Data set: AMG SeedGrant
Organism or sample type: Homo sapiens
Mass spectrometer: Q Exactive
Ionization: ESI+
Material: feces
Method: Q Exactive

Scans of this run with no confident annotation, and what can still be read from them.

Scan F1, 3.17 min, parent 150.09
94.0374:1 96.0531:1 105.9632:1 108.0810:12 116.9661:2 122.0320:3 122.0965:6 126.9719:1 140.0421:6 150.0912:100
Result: Low-mass fragments fit 122.0965 C8H12N+, 108.0810 C7H10N+.

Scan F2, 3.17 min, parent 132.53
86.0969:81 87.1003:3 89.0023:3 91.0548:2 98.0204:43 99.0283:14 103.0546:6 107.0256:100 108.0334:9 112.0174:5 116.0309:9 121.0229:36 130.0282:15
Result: No confident match or formula.

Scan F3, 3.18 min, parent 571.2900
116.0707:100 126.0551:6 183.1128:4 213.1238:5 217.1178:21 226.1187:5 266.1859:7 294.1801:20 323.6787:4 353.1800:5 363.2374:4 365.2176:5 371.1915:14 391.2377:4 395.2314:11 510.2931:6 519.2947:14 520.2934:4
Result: Low-mass fragments fit 126.0551 C6H8NO2+, 116.0707 C5H10NO2+.

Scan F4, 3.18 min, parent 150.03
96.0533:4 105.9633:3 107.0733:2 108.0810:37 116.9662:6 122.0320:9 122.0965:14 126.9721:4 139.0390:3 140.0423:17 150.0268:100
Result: Unassigned.

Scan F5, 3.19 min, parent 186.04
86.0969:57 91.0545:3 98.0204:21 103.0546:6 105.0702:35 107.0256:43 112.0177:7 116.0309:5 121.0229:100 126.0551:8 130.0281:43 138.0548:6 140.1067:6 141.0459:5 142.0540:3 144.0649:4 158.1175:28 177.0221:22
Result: Low-mass fragments fit 138.0548 C7H8NO2+, 126.0551 C6H8NO2+.

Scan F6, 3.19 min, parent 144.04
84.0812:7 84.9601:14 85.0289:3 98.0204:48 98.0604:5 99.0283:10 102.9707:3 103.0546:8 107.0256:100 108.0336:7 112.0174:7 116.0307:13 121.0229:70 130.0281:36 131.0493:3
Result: No annotation.

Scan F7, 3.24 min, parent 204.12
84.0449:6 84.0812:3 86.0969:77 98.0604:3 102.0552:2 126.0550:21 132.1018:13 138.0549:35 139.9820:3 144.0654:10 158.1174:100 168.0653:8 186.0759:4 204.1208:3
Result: Low-mass fragments fit 144.0654 C6H10NO3+, 132.1018 C6H14NO2+.

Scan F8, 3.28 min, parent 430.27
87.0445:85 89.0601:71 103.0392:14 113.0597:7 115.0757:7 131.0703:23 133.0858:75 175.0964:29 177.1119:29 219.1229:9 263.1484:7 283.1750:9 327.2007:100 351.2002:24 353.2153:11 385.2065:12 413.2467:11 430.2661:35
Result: Low-mass fragments fit 133.0858 C6H13O3+, 131.0703 C6H11O3+, 115.0757 C6H11O2+, 113.0597 C6H9O2+, 103.0392 C4H7O3+, 89.0601 C4H9O2+, 87.0445 C4H7O2+. Often a marker: 133.0858 (polyethylene glycol unit), 89.0601 (polyethylene glycol unit); isomers are possible.
